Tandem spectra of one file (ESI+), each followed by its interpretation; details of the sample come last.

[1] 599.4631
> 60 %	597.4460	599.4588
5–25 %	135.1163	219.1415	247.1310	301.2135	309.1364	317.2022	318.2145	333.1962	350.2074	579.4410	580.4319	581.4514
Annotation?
Neutral losses: H2O to 581.4514. By mass alone: 135.1163 C10H15+. No confident formula. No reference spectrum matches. Retention time: 525 s.

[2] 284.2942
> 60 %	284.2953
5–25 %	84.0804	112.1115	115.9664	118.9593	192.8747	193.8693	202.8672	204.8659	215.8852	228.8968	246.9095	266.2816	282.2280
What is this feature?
Ion formula probably C18H38NO+. Retention time: 550 s.

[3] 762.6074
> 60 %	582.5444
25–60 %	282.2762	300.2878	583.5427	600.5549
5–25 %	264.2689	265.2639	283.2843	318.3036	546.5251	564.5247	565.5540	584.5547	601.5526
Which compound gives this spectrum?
Ion C42H84NO10+, likely [M+H]+ of C42H83NO10; structure open. Class: Sphingolipids. This scan alone may not settle the call. Estimated probability 0.90. Retention time: 583 s.
Annotated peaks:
  264.2689: C18H34N+
  564.5247: C40H68O+•
  565.5540: C37H73O3+
  582.5444: C36H72NO4+
  583.5427: C40H71O2+
  600.5549: C36H74NO5+

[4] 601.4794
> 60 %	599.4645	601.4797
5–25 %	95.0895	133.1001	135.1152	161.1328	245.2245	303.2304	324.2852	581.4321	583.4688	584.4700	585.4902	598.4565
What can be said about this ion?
Neutral losses: H2O to 583.4688. Candidate ion formulas, none certain: C33H65N2O7+ 0.51; C36H66NaO5+ 0.09. Top candidate: [M+H]+ of C33H64N2O7. Under C33H65N2O7+: fragment formulas: 583.4688 C33H63N2O6+, 161.1328 C12H17+, 133.1001 C10H13+. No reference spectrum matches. Retention time: 548 s.

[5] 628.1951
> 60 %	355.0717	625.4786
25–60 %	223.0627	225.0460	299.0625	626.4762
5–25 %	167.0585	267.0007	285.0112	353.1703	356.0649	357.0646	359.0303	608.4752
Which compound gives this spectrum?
Reads as siloxane background ion. This scan alone may not settle the call. Estimated probability 0.93. Retention time: 530 s.

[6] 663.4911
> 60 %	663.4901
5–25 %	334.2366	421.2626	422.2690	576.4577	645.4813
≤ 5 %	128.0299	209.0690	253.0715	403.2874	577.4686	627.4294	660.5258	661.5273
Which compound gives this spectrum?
Ion formula probably C36H68N2NaO7+. Retention time: 589 s.

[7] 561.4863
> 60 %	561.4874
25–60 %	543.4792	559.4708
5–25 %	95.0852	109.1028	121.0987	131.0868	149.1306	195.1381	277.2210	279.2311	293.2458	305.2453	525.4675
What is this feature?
Ion formula probably C36H65O4+. Retention time: 544 s.

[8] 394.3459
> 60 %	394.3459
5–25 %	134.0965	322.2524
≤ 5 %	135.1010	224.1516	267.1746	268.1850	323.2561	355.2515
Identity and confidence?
Ion C28H44N+, likely [M+H]+ of C28H43N; structure open. This scan alone may not settle the call. Estimated probability 0.91. Retention time: 581 s.
Chance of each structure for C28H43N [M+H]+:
  0.30 DODPA, CC(C)(C)CC(C)(C)c1ccc(Nc2ccc(C(C)(C)CC(C)(C)C)cc2)cc1
  0.04 CCC(C)CC(C)(C)c1ccc(Nc2ccc(C(C)(C)CC(C)(C)C)cc2)cc1
  0.66 not listed
Annotated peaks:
  134.0965: C9H12N+
  322.2524: C23H32N+ (C5H12 lost)
  394.3459: precursor

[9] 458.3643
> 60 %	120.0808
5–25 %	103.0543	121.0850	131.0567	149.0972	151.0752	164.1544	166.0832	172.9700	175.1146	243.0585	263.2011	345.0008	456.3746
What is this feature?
Ion formula probably C29H48NO3+. This scan alone may not settle the call. Estimated probability 0.75. Retention time: 528 s.
Annotated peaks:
  103.0543: C8H7+
  120.0808: C8H10N+
  151.0752: C9H11O2+
  263.2011: C17H27O2+

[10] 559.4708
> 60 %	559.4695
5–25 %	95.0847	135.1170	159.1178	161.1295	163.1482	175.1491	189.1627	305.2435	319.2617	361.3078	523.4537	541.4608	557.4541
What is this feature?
Neutral losses: H2O to 541.4608. By mass alone: 163.1482 C12H19+, 135.1170 C10H15+. No confident formula. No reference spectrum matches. Retention time: 571 s.

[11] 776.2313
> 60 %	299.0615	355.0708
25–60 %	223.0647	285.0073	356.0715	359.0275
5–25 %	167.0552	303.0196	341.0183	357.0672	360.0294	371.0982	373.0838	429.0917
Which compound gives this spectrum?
Reads as siloxane background ion. Estimated probability 0.95. Retention time: 583 s.

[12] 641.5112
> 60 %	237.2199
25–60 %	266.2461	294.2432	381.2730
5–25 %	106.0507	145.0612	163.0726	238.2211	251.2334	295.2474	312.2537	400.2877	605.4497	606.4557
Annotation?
Ion formula probably C36H69N2O7+. This scan alone may not settle the call. Retention time: 588 s.

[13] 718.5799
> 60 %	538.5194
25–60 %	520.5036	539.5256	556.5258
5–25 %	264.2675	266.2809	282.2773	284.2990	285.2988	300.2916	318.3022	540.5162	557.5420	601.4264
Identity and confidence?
The ion is C40H80NO9+. This scan alone may not settle the call. Retention time: 562 s.

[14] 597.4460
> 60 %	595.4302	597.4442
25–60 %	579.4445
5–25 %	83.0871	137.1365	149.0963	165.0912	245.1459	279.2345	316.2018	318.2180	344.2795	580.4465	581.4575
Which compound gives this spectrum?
By mass alone: 165.0912 C10H13O2+, 149.0963 C10H13O+. No confident formula. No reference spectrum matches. Retention time: 520 s.

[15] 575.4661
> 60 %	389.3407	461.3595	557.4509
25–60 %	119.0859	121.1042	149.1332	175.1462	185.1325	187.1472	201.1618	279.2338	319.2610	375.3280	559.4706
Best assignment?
Ion formula probably C36H63O5+. Retention time: 534 s.

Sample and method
Source: Mus musculus
Acquired on: impact
Sample: extract: methanol-water (1:1); material: caecum tissue; health: healthy; method: C18 RP-UHPLC, Bruker Maxis Impact, positive ESI
Title: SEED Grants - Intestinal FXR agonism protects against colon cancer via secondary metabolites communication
